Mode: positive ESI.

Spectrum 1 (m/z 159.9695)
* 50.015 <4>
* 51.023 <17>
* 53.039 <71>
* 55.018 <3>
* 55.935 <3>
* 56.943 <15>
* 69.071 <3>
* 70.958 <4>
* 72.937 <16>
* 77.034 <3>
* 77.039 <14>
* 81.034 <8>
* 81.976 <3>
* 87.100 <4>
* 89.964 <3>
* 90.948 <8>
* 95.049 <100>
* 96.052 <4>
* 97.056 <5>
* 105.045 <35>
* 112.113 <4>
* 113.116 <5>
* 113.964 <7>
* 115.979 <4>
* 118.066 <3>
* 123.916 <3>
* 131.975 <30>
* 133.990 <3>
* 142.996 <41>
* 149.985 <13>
Neutral losses: CO to 131.975. No formula scored well. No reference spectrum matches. Retention 3.6 min. Collision energy 57.

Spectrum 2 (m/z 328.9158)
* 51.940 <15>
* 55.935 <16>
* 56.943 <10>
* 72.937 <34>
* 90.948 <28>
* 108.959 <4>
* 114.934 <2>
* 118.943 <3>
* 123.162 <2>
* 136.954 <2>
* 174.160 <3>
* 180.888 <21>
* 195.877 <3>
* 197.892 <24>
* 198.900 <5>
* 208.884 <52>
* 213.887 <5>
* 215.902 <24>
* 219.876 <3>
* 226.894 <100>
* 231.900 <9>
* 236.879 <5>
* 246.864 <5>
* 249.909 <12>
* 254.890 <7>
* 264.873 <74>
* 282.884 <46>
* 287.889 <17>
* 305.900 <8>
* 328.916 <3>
Likely inorganic or metal-containing ion. Confidence 0.80. Retention 3.6 min. Collision energy 57.

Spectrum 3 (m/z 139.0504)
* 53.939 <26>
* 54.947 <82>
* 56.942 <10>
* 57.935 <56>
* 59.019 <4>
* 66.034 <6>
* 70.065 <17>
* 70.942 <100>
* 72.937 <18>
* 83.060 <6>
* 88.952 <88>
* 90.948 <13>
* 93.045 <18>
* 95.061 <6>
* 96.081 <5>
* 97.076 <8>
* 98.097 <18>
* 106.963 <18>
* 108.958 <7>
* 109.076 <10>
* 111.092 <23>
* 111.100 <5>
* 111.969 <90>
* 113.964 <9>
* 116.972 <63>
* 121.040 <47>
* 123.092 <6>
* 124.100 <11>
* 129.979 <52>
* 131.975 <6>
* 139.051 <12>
C6H7N2O2+; most likely C6H6N2O2 as [M+H]+. No structure assigned. Much of the strong signal is not assigned to this ion. The spectrum may be mixed. Retention 3.6 min. Collision energy 57.

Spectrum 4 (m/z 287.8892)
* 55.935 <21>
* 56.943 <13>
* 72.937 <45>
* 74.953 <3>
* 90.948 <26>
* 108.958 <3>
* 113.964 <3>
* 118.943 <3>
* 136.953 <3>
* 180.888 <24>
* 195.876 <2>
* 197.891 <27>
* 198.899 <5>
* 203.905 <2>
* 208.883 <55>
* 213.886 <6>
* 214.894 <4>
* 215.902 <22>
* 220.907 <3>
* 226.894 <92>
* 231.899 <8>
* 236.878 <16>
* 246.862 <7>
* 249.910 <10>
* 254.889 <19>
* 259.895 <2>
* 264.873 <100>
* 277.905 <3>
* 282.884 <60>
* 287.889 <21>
Likely inorganic or metal-containing ion. Confidence 0.80. Retention 3.6 min. Collision energy 57.

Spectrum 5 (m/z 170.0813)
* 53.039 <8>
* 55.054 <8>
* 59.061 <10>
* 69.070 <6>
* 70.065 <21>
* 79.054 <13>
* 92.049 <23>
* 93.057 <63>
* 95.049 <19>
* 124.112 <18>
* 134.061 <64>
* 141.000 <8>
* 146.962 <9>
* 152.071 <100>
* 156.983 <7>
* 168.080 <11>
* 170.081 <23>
C8H12NO3+; most likely C8H11NO3 as [M+H]+. No structure assigned. Confidence 0.88. The spectrum may be mixed. Retention 3.6 min. Collision energy 57.
Possible structures for C8H11NO3 [M+H]+ (probability): 0.35 pyridoxine, Cc1ncc(CO)c(CO)c1O; 0.08 7-(hydroxymethyl)-2,3-dihydro-1H-pyrrolizine-1,2-diol, OCc1ccn2c1C(O)C(O)C2; 0.04 1-pyridin-3-ylpropane-1,2,3-triol, OCC(O)C(O)c1cccnc1; 0.04 1-[3,4-bis(hydroxymethyl)-1H-pyrrol-2-yl]ethanone, CC(=O)c1[nH]cc(CO)c1CO; 0.03 3,5-bis(hydroxymethyl)-4-methyl-1H-pyrrole-2-carbaldehyde, Cc1c(CO)[nH]c(C=O)c1CO; 0.46 something else
Peak formulas, by exact mass: m/z 53.039 C4H5+; m/z 55.054 C4H7+; m/z 69.070 C5H9+; m/z 70.065 C4H8N+; m/z 79.054 C6H7+ (C2H5NO3 lost); m/z 92.049 C6H6N+ (C2H6O3 lost); m/z 93.057 C6H7N+•; m/z 95.049 C6H7O+ (C2H5NO2 lost); m/z 134.061 C8H8NO+ (2 H2O lost); m/z 152.071 C8H10NO2+ (H2O lost); m/z 170.081 precursor

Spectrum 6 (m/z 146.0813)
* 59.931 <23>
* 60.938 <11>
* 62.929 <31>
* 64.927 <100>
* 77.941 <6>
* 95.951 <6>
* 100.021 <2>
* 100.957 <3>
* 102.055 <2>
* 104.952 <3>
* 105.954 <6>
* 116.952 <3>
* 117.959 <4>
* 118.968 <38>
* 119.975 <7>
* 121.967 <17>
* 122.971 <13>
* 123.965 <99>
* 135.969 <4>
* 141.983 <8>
Likely inorganic or metal-containing ion. This scan alone may not settle the call. Confidence 0.78. The spectrum may be mixed. Retention 3.6 min. Collision energy 57.

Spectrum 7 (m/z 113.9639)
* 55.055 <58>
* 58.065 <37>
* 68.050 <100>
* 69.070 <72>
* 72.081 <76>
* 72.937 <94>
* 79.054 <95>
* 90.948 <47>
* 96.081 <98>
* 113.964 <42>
Reads as iron adduct ion (FeC2H4NO+). Confidence 0.97. Retention 3.6 min. Collision energy 57.

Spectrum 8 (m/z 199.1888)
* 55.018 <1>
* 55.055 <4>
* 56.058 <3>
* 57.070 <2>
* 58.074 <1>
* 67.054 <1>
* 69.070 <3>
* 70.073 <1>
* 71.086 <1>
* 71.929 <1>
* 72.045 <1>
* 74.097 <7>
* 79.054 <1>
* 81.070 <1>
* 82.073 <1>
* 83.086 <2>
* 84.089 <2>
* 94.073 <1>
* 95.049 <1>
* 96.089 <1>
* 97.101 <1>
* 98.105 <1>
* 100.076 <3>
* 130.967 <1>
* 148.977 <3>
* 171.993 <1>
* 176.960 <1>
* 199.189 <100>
By mass alone: 74.097 C4H12N+. No formula scored well. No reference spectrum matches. Retention 3.6 min. Collision energy 57.

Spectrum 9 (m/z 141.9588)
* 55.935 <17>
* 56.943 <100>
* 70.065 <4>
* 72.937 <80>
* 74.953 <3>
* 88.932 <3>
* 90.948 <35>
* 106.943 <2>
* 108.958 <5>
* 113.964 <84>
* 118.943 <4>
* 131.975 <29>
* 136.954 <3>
Likely inorganic or metal-containing ion. Confidence 0.80. Retention 3.6 min. Collision energy 57.

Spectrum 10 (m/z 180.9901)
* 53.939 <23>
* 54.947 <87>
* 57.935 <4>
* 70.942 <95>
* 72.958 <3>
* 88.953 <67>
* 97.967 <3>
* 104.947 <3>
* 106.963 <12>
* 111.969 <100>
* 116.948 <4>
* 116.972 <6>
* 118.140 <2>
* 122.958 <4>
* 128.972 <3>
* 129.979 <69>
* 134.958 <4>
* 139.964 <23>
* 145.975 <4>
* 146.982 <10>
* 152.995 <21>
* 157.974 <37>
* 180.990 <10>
Likely inorganic or metal-containing ion. Confidence 0.80. Retention 3.7 min. Collision energy 57.

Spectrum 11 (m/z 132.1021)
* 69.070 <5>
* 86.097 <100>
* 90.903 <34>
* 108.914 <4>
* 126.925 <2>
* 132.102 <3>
[M+H]+ of C6H13NO2; a weak lead is Leucine, CC(C)CC(N)C(=O)O or something close to it. Likely class: Carboxylic acids and derivatives. Confidence 0.55. Retention 3.7 min. Collision energy 57.
Possible structures for C6H13NO2 [M+H]+ (probability): 0.55 Leucine, CC(C)CC(N)C(=O)O; 0.10 Isoleucine, CCC(C)C(N)C(=O)O; 0.35 something else
Peak formulas, by exact mass: m/z 69.070 C5H9+ (CH5NO2 lost); m/z 86.097 C5H12N+ (CH2O2 lost); m/z 132.102 precursor

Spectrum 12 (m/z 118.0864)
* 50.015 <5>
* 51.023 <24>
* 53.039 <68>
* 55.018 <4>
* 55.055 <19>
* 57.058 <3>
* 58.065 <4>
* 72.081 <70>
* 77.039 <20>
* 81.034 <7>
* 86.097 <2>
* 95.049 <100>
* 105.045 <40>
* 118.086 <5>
Ion formula C5H12NO2+; adduct and structure open. Confidence 1.00. The spectrum may be mixed. Retention 3.7 min. Collision energy 57.
Peak formulas, by exact mass: m/z 51.023 C4H3+ (CH9NO2 lost); m/z 53.039 C4H5+ (CH7NO2 lost); m/z 55.055 C4H7+ (CH5NO2 lost); m/z 72.081 C4H10N+ (CH2O2 lost); m/z 118.086 precursor

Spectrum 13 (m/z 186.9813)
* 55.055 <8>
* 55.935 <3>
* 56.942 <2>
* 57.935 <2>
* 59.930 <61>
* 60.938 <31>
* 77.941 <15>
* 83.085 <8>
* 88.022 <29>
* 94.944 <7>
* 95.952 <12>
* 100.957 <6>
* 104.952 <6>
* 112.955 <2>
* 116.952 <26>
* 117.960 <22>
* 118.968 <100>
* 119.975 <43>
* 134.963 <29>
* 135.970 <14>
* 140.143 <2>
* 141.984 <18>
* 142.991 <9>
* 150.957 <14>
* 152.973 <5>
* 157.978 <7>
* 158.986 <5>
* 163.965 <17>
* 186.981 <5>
Likely inorganic or metal-containing ion. Confidence 0.80. Retention 3.7 min. Collision energy 57.

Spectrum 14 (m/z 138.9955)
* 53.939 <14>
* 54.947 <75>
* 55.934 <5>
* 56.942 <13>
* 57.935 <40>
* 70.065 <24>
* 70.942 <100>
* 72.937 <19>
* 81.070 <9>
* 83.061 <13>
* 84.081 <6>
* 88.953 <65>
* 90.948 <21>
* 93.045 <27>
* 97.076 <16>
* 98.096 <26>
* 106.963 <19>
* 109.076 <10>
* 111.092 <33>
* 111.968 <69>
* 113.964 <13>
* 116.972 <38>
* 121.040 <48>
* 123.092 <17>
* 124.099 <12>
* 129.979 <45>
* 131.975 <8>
Likely inorganic or metal-containing ion. Confidence 0.80. Retention 3.7 min. Collision energy 57.

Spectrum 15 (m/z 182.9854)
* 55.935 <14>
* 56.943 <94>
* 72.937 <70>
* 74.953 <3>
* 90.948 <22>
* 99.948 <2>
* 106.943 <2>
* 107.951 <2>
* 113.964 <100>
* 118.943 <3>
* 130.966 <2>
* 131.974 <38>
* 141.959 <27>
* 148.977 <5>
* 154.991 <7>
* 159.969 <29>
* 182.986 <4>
Likely inorganic or metal-containing ion. Confidence 0.80. Retention 3.7 min. Collision energy 57.

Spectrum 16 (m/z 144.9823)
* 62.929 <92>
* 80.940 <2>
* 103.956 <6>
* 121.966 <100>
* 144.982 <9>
Likely inorganic or metal-containing ion. Confidence 0.80. Retention 3.7 min. Collision energy 57.

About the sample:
Source given for the study: Eggerthella lenta
MS platform: Thermo Q Exactive HF hybrid Orbitrap
This injection: time point: TP4; chromatography: HILIC; ACQUITY UPLC BEH Amide (150 x 2.1mm,1.7um); time: 56; material: Bacterial culture supernatant; strain: c
Title: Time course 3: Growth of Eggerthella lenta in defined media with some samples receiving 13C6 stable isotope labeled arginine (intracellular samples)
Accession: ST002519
